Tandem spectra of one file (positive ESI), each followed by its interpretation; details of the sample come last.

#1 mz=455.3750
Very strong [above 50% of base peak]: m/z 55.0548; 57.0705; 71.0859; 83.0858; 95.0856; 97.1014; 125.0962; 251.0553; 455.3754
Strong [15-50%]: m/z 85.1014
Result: Ion formula probably C27H51O5+. Class: Glycerolipids. RT 508 s.
Fragment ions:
55.0548 C4H7+
57.0705 C4H9+
71.0859 C5H11+
83.0858 C6H11+
85.1014 C6H13+
95.0856 C7H11+
97.1014 C7H13+
125.0962 C8H13O+
455.3754 C27H51O5+ (precursor)

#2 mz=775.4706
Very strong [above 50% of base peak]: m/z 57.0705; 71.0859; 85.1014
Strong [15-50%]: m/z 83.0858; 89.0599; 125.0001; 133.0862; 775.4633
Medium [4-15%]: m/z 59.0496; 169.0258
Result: Fragments with one fitting formula: 133.0862 C6H13O3+, 89.0599 C4H9O2+, 85.1014 C6H13+, 83.0858 C6H11+, 71.0859 C5H11+, 59.0496 C3H7O+, 57.0705 C4H9+. No formula scored well. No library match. RT 508 s.

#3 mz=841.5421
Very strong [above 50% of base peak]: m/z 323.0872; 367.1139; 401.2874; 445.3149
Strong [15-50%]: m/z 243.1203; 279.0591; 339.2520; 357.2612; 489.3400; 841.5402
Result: No formula scored well. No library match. RT 503 s.

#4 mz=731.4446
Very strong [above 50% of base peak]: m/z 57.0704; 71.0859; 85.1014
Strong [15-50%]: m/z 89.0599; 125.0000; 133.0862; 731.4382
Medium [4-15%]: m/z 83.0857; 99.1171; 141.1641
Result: Fragments with one fitting formula: 141.1641 C10H21+, 133.0862 C6H13O3+, 99.1171 C7H15+, 89.0599 C4H9O2+, 85.1014 C6H13+, 83.0857 C6H11+, 71.0859 C5H11+, 57.0704 C4H9+. No formula scored well. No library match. RT 506 s.

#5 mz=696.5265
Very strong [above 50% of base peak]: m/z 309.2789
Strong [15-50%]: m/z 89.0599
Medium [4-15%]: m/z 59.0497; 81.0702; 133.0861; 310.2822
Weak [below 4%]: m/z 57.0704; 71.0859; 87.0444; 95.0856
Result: Tentatively CCCCCCCCC=CCCCCCCCC(=O)OCCOCCOCCOCCOCCOCCOCCOCCOCCO or a related isomer (C36H70O11, [M+NH4]+). Class: Fatty Acyls. RT 498 s.
Possible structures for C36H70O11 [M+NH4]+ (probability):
CCCCCCCCC=CCCCCCCCC(=O)OCCOCCOCCOCCOCCOCCOCCOCCOCCO, p=0.65
none of these, p=0.35
Fragment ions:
59.0497 C3H7O+
81.0702 C6H9+
89.0599 C4H9O2+
133.0861 C6H13O3+
309.2789 C20H37O2+

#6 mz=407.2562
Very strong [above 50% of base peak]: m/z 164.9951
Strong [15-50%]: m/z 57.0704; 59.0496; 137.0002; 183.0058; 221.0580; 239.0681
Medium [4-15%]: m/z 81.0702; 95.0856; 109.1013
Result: Candidate ion formulas, none certain: C20H40O6P+ (score 0.61, explains 100%). Top candidate: [M+H]+ of C20H39O6P. Under C20H40O6P+: assigned ions: 239.0681 C8H16O6P+, 221.0580 C8H14O5P+, 183.0058 C4H8O6P+, 164.9951 C4H6O5P+, 137.0002 C3H6O4P+, 109.1013 C8H13+, 95.0856 C7H11+, 81.0702 C6H9+, 59.0496 C3H7O+, 57.0704 C4H9+. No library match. RT 505 s.

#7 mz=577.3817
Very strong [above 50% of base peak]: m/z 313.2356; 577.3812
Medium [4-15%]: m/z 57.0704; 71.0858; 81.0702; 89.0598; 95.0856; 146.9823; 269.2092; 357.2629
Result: Fragments with one fitting formula: 95.0856 C7H11+, 89.0598 C4H9O2+, 81.0702 C6H9+, 71.0858 C5H11+, 57.0704 C4H9+. No formula scored well. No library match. RT 507 s.

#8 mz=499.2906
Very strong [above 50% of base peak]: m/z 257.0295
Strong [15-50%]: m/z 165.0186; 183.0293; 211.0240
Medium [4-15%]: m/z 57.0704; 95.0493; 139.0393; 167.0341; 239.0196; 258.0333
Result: Candidate ion formulas, none certain: C26H43O9+ (score 0.89, explains 92%). Under C26H43O9+: fragment formulas: 257.0295 C10H9O8+, 239.0196 C10H7O7+, 211.0240 C9H7O6+, 183.0293 C8H7O5+, 167.0341 C8H7O4+, 165.0186 C8H5O4+, 139.0393 C7H7O3+, 95.0493 C6H7O+, 57.0704 C4H9+. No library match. RT 519 s.

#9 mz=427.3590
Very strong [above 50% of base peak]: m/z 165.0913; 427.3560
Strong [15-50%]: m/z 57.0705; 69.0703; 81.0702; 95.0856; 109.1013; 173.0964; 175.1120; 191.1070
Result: Ion formula probably C29H47O2+. RT 503 s.
Possible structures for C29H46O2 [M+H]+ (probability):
CC(C)=CCCC(C)=CCCC(C)CCCC1(C)CCc2c(C)c(O)c(C)c(C)c2O1, p=0.28
none of these, p=0.72
Fragment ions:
57.0705 C4H9+
69.0703 C5H9+
81.0702 C6H9+
95.0856 C7H11+
109.1013 C8H13+
165.0913 C10H13O2+
173.0964 C12H13O+
175.1120 C12H15O+
191.1070 C12H15O2+
427.3560 C29H47O2+ (precursor)

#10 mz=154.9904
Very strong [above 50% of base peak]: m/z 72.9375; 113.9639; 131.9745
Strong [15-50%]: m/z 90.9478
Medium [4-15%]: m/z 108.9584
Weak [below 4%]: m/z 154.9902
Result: Likely inorganic or metal-containing ion. RT 510 s.

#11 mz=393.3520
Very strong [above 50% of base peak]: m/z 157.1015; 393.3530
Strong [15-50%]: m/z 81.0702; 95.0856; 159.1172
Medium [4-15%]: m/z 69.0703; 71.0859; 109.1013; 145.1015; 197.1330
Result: Likely formula C29H48O2 ([M+H-2H2O]+, ion C29H45+). A better scan would help confirm this. RT 517 s.
Fragment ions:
69.0703 C5H9+
71.0859 C5H11+
81.0702 C6H9+
95.0856 C7H11+
109.1013 C8H13+
145.1015 C11H13+
157.1015 C12H13+
159.1172 C12H15+
197.1330 C15H17+ loss of C14H28
393.3530 C29H45+ (precursor)

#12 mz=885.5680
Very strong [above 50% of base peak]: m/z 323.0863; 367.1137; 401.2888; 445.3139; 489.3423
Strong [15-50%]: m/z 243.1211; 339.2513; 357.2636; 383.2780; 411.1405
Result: No formula scored well. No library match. RT 505 s.

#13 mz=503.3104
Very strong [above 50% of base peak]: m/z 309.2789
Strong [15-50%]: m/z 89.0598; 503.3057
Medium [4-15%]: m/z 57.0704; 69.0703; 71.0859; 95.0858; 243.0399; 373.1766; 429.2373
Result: Fragments with one fitting formula: 95.0858 C7H11+, 89.0598 C4H9O2+, 71.0859 C5H11+, 69.0703 C5H9+, 57.0704 C4H9+. Candidate ion formulas, none certain: C28H43N2O6+ (score 0.11, explains 86%). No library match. RT 504 s.

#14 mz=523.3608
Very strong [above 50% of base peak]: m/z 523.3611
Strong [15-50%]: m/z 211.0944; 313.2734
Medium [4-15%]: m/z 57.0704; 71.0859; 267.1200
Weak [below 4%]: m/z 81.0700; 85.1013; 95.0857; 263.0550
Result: Ion formula probably C28H52NaO7+. RT 503 s.
Fragment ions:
57.0704 C4H9+
71.0859 C5H11+
81.0700 C6H9+
85.1013 C6H13+
95.0857 C7H11+
211.0944 C9H16NaO4+
267.1200 C12H20NaO5+
313.2734 C19H37O3+
523.3611 C28H52NaO7+ (precursor)

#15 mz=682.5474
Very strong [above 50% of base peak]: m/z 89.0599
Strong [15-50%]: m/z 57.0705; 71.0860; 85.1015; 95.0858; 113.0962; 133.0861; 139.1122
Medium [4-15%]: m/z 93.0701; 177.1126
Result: Ion formula probably C36H76NO10+. This ion alone may not settle the call. RT 512 s.
Fragment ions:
57.0705 C4H9+
71.0860 C5H11+
85.1015 C6H13+
93.0701 C7H9+
95.0858 C7H11+
113.0962 C7H13O+
139.1122 C9H15O+

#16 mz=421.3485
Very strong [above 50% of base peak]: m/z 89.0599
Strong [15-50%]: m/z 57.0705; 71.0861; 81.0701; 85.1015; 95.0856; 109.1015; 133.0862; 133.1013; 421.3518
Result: Fragments with one fitting formula: 133.1013 C10H13+, 133.0862 C6H13O3+, 109.1015 C8H13+, 95.0856 C7H11+, 89.0599 C4H9O2+, 85.1015 C6H13+, 81.0701 C6H9+, 71.0861 C5H11+, 57.0705 C4H9+. No formula scored well. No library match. RT 514 s.

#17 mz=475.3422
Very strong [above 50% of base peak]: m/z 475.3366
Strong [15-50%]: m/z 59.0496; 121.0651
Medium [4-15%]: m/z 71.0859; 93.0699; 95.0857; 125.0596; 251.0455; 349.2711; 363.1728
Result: Candidate ion formulas, none certain: C29H47O5+ (score 0.60, explains 72%). Under C29H47O5+: peaks explained: 125.0596 C7H9O2+, 121.0651 C8H9O+, 95.0857 C7H11+, 93.0699 C7H9+, 71.0859 C5H11+, 59.0496 C3H7O+. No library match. RT 519 s.

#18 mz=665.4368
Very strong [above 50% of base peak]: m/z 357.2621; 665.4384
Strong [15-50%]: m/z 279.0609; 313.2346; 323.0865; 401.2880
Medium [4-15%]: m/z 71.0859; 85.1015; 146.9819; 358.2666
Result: Fragments with one fitting formula: 85.1015 C6H13+, 71.0859 C5H11+. No formula scored well. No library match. RT 498 s.

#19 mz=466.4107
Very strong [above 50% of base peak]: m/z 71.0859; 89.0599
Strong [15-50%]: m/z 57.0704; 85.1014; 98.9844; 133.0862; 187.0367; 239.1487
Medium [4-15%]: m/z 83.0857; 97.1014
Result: Tentatively CCCCCCCCCCCCCCCOCCOCCOCCOCCOCCO or a related isomer (C25H52O6, [M+NH4]+). RT 500 s.
Possible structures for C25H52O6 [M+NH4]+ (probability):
CCCCCCCCCCCCCCCOCCOCCOCCOCCOCCO, p=0.29
CC(C)CCCC(C)CCCC(C)CCOCCOCCOCCOCCOCCO, p=0.03
none of these, p=0.68
Fragment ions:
57.0704 C4H9+
71.0859 C5H11+
83.0857 C6H11+
85.1014 C6H13+
97.1014 C7H13+
239.1487 C10H23O6+

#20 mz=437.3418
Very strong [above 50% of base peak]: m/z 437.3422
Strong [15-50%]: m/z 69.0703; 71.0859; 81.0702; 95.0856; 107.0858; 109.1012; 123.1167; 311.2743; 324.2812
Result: Ion formula probably C30H45O2+. A better scan would help confirm this. RT 509 s.
Fragment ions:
69.0703 C5H9+
71.0859 C5H11+
81.0702 C6H9+
95.0856 C7H11+
107.0858 C8H11+
109.1012 C8H13+
123.1167 C9H15+
311.2743 C23H35+ loss of C7H10O2
324.2812 C24H36+•
437.3422 C30H45O2+ (precursor)

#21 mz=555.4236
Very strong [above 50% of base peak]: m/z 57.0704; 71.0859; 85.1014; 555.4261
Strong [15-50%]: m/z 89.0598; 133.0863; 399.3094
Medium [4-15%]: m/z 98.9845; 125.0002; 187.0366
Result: Fragments with one fitting formula: 133.0863 C6H13O3+, 89.0598 C4H9O2+, 85.1014 C6H13+, 71.0859 C5H11+, 57.0704 C4H9+. Candidate ion formulas, none certain: C30H60NaO7+ (score 0.27, explains 90%). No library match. RT 517 s.

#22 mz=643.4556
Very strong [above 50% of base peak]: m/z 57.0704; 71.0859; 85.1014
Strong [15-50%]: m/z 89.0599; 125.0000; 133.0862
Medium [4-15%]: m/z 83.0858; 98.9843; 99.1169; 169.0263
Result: Ion formula probably C32H68O10P+. RT 501 s.
Possible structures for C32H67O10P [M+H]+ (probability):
bis[2-[2-(2-decoxyethoxy)ethoxy]ethyl] hydrogen phosphate, CCCCCCCCCCOCCOCCOCCOP(=O)(O)OCCOCCOCCOCCCCCCCCCC, p=0.44
none of these, p=0.56
Fragment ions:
57.0704 C4H9+
71.0859 C5H11+
83.0858 C6H11+
85.1014 C6H13+
89.0599 C4H9O2+
98.9843 H4O4P+
99.1169 C7H15+
125.0000 C2H6O4P+
133.0862 C6H13O3+
169.0263 C4H10O5P+

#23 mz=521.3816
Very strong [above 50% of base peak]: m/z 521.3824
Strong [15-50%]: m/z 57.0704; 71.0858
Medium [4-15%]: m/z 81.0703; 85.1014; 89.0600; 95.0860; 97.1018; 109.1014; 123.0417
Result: Fragments with one fitting formula: 109.1014 C8H13+, 97.1018 C7H13+, 95.0860 C7H11+, 89.0600 C4H9O2+, 85.1014 C6H13+, 81.0703 C6H9+, 71.0858 C5H11+, 57.0704 C4H9+. Candidate ion formulas, none certain: C29H54NaO6+ (score 0.26, explains 86%). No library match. RT 517 s.

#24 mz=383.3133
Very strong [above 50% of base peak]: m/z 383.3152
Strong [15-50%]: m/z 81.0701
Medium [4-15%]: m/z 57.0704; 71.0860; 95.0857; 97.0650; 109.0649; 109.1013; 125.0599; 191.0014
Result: Likely formula C23H42O4 ([M+H]+, ion C23H43O4+). RT 503 s.
Fragment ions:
57.0704 C4H9+
71.0860 C5H11+
81.0701 C6H9+
95.0857 C7H11+
97.0650 C6H9O+
109.0649 C7H9O+
109.1013 C8H13+
125.0599 C7H9O2+
383.3152 C23H43O4+ (precursor)

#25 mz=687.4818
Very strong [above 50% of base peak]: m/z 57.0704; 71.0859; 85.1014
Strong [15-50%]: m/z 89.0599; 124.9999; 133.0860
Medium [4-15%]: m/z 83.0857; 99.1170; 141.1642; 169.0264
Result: Fragments with one fitting formula: 141.1642 C10H21+, 133.0860 C6H13O3+, 99.1170 C7H15+, 89.0599 C4H9O2+, 85.1014 C6H13+, 83.0857 C6H11+, 71.0859 C5H11+, 57.0704 C4H9+. Candidate ion formulas, none certain: C39H68NaO8+ (score 0.12, explains 100%). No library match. RT 501 s.

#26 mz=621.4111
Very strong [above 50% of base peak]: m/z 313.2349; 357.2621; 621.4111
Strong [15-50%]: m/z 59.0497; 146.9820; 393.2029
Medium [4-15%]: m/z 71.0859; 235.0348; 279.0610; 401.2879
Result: Ion formula probably C30H63NaO9P+. RT 502 s.
Fragment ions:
59.0497 C3H7O+
71.0859 C5H11+
146.9820 C2H5NaO4P+
235.0348 C6H13NaO6P+
279.0610 C8H17NaO7P+
313.2349 C16H34NaO4+
357.2621 C18H38NaO5+
393.2029 C16H35NaO7P+
401.2879 C20H42NaO6+
621.4111 C30H63NaO9P+ (precursor)

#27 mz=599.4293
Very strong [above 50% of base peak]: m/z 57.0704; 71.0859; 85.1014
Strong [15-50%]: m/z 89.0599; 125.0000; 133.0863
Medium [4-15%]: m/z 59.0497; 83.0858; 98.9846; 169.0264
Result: Ion formula probably C30H64O9P+. RT 505 s.
Fragment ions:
57.0704 C4H9+
59.0497 C3H7O+
71.0859 C5H11+
83.0858 C6H11+
85.1014 C6H13+
89.0599 C4H9O2+
98.9846 H4O4P+
125.0000 C2H6O4P+
133.0863 C6H13O3+
169.0264 C4H10O5P+

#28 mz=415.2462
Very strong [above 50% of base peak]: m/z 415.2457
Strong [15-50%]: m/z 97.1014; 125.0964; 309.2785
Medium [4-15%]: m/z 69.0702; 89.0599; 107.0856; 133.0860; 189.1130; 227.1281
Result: Fragments with one fitting formula: 133.0860 C6H13O3+, 125.0964 C8H13O+, 107.0856 C8H11+, 97.1014 C7H13+, 89.0599 C4H9O2+, 69.0702 C5H9+. No formula scored well. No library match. RT 505 s.

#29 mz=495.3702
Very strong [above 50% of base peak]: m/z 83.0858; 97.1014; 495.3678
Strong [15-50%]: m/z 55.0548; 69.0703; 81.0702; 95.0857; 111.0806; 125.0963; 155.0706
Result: Ion formula probably C29H51O6+. A better scan would help confirm this. RT 504 s.
Fragment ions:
55.0548 C4H7+
69.0703 C5H9+
81.0702 C6H9+
83.0858 C6H11+
95.0857 C7H11+
97.1014 C7H13+
111.0806 C7H11O+
125.0963 C8H13O+
155.0706 C8H11O3+
495.3678 C29H51O6+ (precursor)

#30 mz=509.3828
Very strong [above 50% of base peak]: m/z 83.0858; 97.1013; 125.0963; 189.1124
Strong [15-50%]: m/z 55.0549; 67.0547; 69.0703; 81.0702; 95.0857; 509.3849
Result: Ion formula probably C30H53O6+. RT 514 s.
Fragment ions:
55.0549 C4H7+
67.0547 C5H7+
69.0703 C5H9+
81.0702 C6H9+
83.0858 C6H11+
95.0857 C7H11+
97.1013 C7H13+
125.0963 C8H13O+
189.1124 C9H17O4+
509.3849 C30H53O6+ (precursor)

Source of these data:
Organism: Homo sapiens
MS platform: Q Exactive
Study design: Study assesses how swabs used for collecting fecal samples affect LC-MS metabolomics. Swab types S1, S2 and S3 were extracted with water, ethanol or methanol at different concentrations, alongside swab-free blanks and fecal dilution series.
Method: C18 RP-UHPLC Q Exactive positive
Extract: 90% methanol
Material: feces
Swab type: S2
Dataset: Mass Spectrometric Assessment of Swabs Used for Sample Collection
Tags: Swab, metabolomics, GNPS, feces
Accession: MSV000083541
